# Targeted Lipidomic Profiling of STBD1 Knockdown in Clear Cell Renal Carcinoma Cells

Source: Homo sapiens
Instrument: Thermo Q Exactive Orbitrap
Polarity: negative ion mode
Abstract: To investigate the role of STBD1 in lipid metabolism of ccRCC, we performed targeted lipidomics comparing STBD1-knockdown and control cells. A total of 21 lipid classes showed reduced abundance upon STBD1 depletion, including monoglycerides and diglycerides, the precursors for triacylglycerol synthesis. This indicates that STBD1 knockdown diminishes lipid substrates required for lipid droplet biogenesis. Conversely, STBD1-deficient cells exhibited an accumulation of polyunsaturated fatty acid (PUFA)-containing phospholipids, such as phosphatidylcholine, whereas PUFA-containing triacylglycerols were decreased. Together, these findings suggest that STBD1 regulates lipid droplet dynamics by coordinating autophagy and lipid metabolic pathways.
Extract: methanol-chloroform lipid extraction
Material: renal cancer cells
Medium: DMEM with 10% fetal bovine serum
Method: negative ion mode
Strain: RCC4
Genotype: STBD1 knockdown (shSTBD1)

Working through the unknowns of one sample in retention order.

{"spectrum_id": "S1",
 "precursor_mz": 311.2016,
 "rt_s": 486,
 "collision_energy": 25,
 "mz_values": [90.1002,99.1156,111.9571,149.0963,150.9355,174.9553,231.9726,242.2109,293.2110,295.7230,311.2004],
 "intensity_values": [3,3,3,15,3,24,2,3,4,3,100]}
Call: Best ion formula, uncertain: C21H27O2-. A better scan would help confirm this.

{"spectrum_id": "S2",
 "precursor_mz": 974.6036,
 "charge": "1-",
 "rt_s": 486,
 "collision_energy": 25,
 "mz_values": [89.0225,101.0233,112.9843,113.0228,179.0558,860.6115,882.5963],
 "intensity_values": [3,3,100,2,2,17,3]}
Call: Best ion formula, uncertain: C48H87F3NO15-. Another ion of the same compound would help confirm this.

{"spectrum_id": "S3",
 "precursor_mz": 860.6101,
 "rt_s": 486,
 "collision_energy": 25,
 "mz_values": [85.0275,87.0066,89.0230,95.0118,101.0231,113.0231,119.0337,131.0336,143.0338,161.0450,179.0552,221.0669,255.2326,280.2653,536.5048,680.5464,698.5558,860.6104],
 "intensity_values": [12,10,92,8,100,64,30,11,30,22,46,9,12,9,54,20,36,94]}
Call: Best ion formula, uncertain: C46H86NO13-.

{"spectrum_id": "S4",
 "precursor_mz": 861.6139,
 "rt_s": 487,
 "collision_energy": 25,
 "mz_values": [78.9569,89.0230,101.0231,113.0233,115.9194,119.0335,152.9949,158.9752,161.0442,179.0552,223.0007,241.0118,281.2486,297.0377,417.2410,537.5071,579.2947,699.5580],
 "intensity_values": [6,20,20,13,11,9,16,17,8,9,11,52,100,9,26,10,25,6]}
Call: Best ion formula, uncertain: C46H86NO13-. What was isolated is the M+1 isotope of that ion. The spectrum may be mixed.

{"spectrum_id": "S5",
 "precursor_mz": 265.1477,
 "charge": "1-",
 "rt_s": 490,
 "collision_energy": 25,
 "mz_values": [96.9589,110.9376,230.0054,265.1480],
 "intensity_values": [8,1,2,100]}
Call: The ion is C12H25O4S-. A better scan would help confirm this.

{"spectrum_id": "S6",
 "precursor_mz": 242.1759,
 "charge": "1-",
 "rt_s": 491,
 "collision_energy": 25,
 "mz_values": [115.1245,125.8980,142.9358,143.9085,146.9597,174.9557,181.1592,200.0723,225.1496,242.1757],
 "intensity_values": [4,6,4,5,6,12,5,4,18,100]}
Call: The ion is C13H24NO3-. A better scan would help confirm this.

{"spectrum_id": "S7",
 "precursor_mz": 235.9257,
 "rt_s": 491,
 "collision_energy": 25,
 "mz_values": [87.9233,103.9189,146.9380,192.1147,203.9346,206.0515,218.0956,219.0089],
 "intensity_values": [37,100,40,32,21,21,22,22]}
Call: Reads as inorganic or metal-containing ion.

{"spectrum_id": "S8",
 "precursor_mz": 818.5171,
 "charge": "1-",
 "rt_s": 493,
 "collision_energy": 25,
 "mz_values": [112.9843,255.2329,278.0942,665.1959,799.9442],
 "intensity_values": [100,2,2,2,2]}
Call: The ion is C40H78NNaO12P-. Another ion of the same compound would help confirm this.

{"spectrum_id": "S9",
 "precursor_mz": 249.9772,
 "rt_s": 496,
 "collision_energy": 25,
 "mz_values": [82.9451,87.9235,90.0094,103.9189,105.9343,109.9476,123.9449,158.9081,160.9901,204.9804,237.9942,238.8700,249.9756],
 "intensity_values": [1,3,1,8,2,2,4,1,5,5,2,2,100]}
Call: Reads as inorganic or metal-containing ion.

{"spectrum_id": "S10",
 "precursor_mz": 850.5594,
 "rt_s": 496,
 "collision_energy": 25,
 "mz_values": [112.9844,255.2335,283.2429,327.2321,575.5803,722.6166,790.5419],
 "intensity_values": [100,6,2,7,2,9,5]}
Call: The ion is C47H81NO10P-. A better scan would help confirm this. Much of the strong signal is not assigned to this ion. The spectrum may be mixed.

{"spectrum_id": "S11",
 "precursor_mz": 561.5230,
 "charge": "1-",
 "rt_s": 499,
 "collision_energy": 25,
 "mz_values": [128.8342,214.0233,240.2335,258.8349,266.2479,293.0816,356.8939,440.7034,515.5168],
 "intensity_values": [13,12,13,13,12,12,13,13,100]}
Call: Reads as inorganic or metal-containing ion.

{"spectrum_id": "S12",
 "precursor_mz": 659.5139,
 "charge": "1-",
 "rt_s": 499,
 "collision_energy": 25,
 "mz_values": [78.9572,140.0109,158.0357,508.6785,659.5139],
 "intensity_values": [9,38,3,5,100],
 "ann": ["","C2H7NO4P-","","","C36H72N2O6P- precursor"]}
Call: Ion C36H72N2O6P-, likely [M-H]- of C36H73N2O6P; structure open.

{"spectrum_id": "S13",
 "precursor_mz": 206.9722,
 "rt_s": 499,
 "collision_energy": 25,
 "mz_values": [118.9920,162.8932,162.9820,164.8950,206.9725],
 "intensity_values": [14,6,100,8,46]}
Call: Reads as inorganic or metal-containing ion.

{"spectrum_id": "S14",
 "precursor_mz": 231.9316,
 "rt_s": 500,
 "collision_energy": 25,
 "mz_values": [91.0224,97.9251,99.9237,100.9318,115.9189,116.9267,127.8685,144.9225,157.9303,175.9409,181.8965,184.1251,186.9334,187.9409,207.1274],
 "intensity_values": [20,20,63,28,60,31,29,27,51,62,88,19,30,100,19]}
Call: Reads as inorganic or metal-containing ion.

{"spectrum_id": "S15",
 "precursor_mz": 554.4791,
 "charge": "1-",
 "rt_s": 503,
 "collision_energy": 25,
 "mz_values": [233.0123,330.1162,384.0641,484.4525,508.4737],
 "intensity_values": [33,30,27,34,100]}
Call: The ion is C33H64NO5-.

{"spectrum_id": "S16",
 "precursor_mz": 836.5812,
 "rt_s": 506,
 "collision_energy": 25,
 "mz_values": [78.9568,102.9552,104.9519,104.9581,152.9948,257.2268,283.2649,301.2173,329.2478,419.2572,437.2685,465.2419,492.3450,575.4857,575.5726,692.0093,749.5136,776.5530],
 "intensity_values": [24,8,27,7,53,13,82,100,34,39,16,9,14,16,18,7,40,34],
 "ann": ["","","","","C3H6O5P-","C19H29-","C18H35O2-","C20H29O2-","C22H33O2-","C21H40O6P-","C28H37O4-","C25H38O6P-","C25H51NO6P-","","","","C43H74O8P-",""]}
Call: Ion C47H83NO9P-, likely [M+HCOO]- of C46H82NO7P; structure open. A better scan would help confirm this.

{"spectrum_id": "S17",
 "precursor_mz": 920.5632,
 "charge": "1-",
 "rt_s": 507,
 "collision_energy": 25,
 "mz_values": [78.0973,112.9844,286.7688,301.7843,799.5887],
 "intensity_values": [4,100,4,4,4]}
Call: The ion is C48H84NNaO12P-. Another ion of the same compound would help confirm this.

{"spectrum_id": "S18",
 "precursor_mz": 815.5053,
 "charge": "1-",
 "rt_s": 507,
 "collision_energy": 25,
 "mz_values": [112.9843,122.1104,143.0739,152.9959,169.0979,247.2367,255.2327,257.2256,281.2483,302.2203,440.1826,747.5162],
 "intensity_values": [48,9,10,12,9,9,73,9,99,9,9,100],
 "ann": ["","","","","","","C16H31O2-","","C18H33O2-","","",""]}
Call: Best ion formula, uncertain: C41H77NaO12P-.

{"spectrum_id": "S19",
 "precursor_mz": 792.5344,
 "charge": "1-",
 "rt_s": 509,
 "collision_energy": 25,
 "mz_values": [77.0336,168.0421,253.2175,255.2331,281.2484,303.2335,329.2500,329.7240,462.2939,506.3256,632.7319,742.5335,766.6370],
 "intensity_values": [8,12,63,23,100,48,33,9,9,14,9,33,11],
 "ann": ["","C4H11NO4P-","C16H29O2-","C16H31O2-","C18H33O2-","C20H31O2-","","","","","","",""]}
Call: Tentatively the lipid PC 34:2 (C42H80NO8P, [M+Cl]-). A better scan would help confirm this.

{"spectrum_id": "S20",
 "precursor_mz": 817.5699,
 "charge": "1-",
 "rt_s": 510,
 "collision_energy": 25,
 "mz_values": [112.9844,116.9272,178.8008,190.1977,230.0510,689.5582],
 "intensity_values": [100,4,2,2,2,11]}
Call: The ion is C41H83N2NaO10P-. Another ion of the same compound would help confirm this.

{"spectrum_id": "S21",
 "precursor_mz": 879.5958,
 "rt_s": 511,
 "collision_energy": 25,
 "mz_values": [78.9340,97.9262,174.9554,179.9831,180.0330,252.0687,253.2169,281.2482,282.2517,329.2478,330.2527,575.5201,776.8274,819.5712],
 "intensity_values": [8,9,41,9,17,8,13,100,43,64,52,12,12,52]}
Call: The ion is C49H85NO10P-. What was isolated is the M+1 isotope of that ion.

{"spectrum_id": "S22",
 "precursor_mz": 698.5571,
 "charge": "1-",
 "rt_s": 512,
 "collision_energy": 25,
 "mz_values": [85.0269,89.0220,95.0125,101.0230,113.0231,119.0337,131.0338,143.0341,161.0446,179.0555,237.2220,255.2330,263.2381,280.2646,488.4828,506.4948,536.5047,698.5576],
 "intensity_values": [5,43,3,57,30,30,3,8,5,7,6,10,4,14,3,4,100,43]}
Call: Ion C40H76NO8-, likely [M-H]- of C40H77NO8; structure open.

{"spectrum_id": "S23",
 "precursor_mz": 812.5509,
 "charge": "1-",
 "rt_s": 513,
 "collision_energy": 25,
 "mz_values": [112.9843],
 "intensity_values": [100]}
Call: Best ion formula, uncertain: C42H79NNaO12-. Another ion of the same compound would help confirm this.

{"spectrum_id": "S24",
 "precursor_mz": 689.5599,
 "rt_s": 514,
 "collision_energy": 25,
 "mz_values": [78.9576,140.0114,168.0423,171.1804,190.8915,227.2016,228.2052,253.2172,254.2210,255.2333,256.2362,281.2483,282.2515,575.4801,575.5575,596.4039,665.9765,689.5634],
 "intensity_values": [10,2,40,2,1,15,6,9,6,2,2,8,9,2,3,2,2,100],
 "ann": ["","C2H7NO4P-","C4H11NO4P-","","","C14H27O2-","","C16H29O2-","","C16H31O2-","","C18H33O2-","","","","","","C38H78N2O6P- precursor"]}
Call: Ion C38H78N2O6P-, likely [M-H]- of C38H79N2O6P; structure open.

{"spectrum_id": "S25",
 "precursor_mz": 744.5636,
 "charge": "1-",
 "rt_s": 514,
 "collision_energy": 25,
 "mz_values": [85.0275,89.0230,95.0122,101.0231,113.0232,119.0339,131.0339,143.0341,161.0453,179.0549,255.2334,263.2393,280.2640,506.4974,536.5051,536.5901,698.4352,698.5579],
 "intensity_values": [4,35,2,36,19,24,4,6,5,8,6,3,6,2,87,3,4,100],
 "ann": ["","","","","","","","C6H7O4-","C6H9O5-","","C16H31O2-","","C18H34NO-","","C34H66NO3-","","","C40H76NO8-"]}
Call: Best ion formula, uncertain: C41H78NO10-. A better scan would help confirm this.
